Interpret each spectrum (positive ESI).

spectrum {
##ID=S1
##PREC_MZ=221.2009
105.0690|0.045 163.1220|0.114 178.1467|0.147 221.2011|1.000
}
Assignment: Assigned ions: 163.1220 C10H15N2+, 105.0690 C8H9+. C14H25N2+; most likely C14H24N2 as [M+H]+. No structure assigned. RT = 408 s.
Candidates for C14H24N2 [M+H]+, with the chance of each: 2,5-dimethyl-1-N,4-N-di(propan-2-yl)benzene-1,4-diamine, Cc1cc(NC(C)C)c(C)cc1NC(C)C (35%); 2,3-dimethyl-1-N,4-N-di(propan-2-yl)benzene-1,4-diamine, Cc1c(NC(C)C)ccc(NC(C)C)c1C (8%); 4-butan-2-yl-6-methyl-5-(2-methylpropyl)pyridin-2-amine, CCC(C)c1cc(N)nc(C)c1CC(C)C (6%); not listed (51%)

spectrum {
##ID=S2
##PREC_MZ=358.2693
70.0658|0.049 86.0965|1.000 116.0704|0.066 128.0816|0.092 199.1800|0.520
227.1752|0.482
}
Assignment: C18H36N3O4+; most likely C18H35N3O4 as [M+H]+. No structure assigned. RT = 360 s.
Candidates for C18H35N3O4 [M+H]+, with the chance of each: Leu-leu-leu, CC(C)CC(N)C(=O)NC(CC(C)C)C(=O)NC(CC(C)C)C(=O)O (15%); Ile-Ile-Ile, CCC(C)C(N)C(=O)NC(C(=O)NC(C(=O)O)C(C)CC)C(C)CC (4%); not listed (81%)

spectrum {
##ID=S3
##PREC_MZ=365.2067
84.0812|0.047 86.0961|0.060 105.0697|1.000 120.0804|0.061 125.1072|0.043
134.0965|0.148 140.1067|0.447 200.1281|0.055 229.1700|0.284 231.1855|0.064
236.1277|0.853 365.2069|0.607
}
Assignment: Candidate ion formulas, none certain: C19H29N2O5+, score 0.88. The first would be C19H28N2O5 as [M+H]+. If C19H29N2O5+: fragments: 236.1277 C13H18NO3+, 231.1855 C15H23N2+, 229.1700 C15H21N2+, 140.1067 C8H14NO+, 134.0965 C9H12N+, 105.0697 C8H9+. RT = 366 s

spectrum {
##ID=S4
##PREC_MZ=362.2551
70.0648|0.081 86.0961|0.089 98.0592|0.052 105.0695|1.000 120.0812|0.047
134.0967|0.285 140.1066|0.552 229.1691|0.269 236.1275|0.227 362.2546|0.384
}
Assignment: C19H32N5O2+; most likely C19H31N5O2 as [M+H]+. No structure assigned. This scan alone may not settle the call. RT = 388 s

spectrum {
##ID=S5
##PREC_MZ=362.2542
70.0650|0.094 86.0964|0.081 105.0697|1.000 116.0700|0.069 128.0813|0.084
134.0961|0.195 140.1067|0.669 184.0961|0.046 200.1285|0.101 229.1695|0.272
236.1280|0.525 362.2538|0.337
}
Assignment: By mass alone: 140.1067 C8H14NO+, 134.0961 C9H12N+, 105.0697 C8H9+. Candidate ion formulas, none certain: C18H36NO6+, score 0.14. RT = 384 s

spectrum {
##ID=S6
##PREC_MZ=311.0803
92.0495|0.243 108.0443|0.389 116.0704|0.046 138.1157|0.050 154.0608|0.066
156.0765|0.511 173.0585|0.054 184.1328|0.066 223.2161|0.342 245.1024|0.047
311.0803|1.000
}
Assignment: [M+H]+ of C12H14N4O4S, probably Sulfadimethoxine, COc1cc(NS(=O)(=O)c2ccc(N)cc2)nc(OC)n1. Likely class: Benzene and substituted derivatives. RT = 421 s.
Candidates for C12H14N4O4S [M+H]+, with the chance of each: Sulfadimethoxine, COc1cc(NS(=O)(=O)c2ccc(N)cc2)nc(OC)n1 (71%); sulphamoprine, COc1cc(OC)nc(NS(=O)(=O)c2ccc(N)cc2)n1 (22%); not listed (7%)

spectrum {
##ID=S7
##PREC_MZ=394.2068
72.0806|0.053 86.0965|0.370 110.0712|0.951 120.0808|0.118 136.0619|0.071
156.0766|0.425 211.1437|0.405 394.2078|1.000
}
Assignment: By mass alone: 156.0766 C6H10N3O2+, 110.0712 C5H8N3+, 86.0965 C5H12N+. Possible markers: 110.0712 (histidine immonium), 86.0965 (leucine or isoleucine immonium). RT = 358 s

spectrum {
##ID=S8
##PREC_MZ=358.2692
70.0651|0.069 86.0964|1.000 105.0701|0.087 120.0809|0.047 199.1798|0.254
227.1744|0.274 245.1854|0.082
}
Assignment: Assigned ions: 227.1744 C12H23N2O2+, 199.1798 C11H23N2O+, 86.0964 C5H12N+. C18H36N3O4+; most likely C18H35N3O4 as [M+H]+. No structure assigned. RT = 375 s.
Candidates for C18H35N3O4 [M+H]+, with the chance of each: Leu-leu-leu, CC(C)CC(N)C(=O)NC(CC(C)C)C(=O)NC(CC(C)C)C(=O)O (15%); Ile-Ile-Ile, CCC(C)C(N)C(=O)NC(C(=O)NC(C(=O)O)C(C)CC)C(C)CC (4%); not listed (81%)

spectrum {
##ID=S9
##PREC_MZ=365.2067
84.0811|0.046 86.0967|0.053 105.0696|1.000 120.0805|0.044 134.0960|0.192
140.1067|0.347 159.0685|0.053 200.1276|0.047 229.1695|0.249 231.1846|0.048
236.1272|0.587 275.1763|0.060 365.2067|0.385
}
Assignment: By mass alone: 140.1067 C8H14NO+, 134.0960 C9H12N+, 105.0696 C8H9+. Candidate ion formulas, none certain: C19H29N2O5+, score 0.62. The first would be C19H28N2O5 as [M+H]+. RT = 368 s

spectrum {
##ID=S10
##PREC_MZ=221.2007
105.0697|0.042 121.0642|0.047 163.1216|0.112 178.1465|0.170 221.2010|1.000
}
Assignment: C14H25N2+; most likely C14H24N2 as [M+H]+. No structure assigned. RT = 407 s.
Candidates for C14H24N2 [M+H]+, with the chance of each: 2,3-dimethyl-1-N,4-N-di(propan-2-yl)benzene-1,4-diamine, Cc1c(NC(C)C)ccc(NC(C)C)c1C (13%); 2,5-dimethyl-1-N,4-N-di(propan-2-yl)benzene-1,4-diamine, Cc1cc(NC(C)C)c(C)cc1NC(C)C (6%); 4-butan-2-yl-6-methyl-5-(2-methylpropyl)pyridin-2-amine, CCC(C)c1cc(N)nc(C)c1CC(C)C (5%); not listed (76%)

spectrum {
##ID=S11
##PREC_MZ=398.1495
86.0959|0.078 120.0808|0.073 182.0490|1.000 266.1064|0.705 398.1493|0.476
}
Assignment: Tentatively 2-Methylthioribosyl-trans-zeatin, CSc1nc(NCC=C(C)CO)c2ncn(C3OC(CO)C(O)C3O)c2n1 (C16H23N5O5S, [M+H]+). RT = 386 s.
Candidates for C16H23N5O5S [M+H]+, with the chance of each: 2-Methylthioribosyl-trans-zeatin, CSc1nc(NCC=C(C)CO)c2ncn(C3OC(CO)C(O)C3O)c2n1 (69%); not listed (31%)

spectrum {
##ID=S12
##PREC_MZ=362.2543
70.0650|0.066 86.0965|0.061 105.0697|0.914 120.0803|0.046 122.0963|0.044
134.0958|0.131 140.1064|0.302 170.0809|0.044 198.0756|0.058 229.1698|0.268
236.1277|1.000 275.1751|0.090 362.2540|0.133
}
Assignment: By mass alone: 134.0958 C9H12N+, 105.0697 C8H9+, 70.0650 C4H8N+. Candidate ion formulas, none certain: C18H36NO6+, score 0.08. RT = 379 s

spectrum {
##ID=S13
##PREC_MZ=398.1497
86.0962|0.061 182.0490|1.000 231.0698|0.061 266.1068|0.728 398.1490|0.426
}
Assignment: Precursor loses C5H8O4 to 266.1068. Main product ions: 266.1068 C11H16N5OS+, 231.0698 C11H11N4S+, 182.0490 C6H8N5S+. Tentatively 2-Methylthioribosyl-trans-zeatin, CSc1nc(NCC=C(C)CO)c2ncn(C3OC(CO)C(O)C3O)c2n1 (C16H23N5O5S, [M+H]+). RT = 387 s.
Candidates for C16H23N5O5S [M+H]+, with the chance of each: 2-Methylthioribosyl-trans-zeatin, CSc1nc(NCC=C(C)CO)c2ncn(C3OC(CO)C(O)C3O)c2n1 (69%); not listed (31%)

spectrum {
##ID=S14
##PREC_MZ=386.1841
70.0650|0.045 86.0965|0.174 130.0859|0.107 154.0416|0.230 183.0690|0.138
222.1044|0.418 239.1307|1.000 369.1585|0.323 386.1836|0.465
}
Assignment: Precursor loses NH3 to 369.1585. By mass alone: 130.0859 C6H12NO2+, 86.0965 C5H12N+. Possible markers: 86.0965 (leucine or isoleucine immonium). Candidate ion formulas, none certain: C24H24N3O2+, score 0.47. RT = 410 s

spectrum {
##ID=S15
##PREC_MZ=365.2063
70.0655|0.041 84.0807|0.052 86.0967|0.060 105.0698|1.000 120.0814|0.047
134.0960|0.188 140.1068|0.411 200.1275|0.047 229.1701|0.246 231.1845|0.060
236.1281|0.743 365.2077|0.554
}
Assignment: Candidate ion formulas, none certain: C19H29N2O5+, score 0.87. The first would be C19H28N2O5 as [M+H]+. If C19H29N2O5+: assigned ions: 236.1281 C13H18NO3+, 140.1068 C8H14NO+, 105.0698 C8H9+. RT = 367 s

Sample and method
Species: Pseudoalteromonas
Mass spectrometer: impact II
Medium: agar
Extract: Wet
Strain: DL2-2.2
Title: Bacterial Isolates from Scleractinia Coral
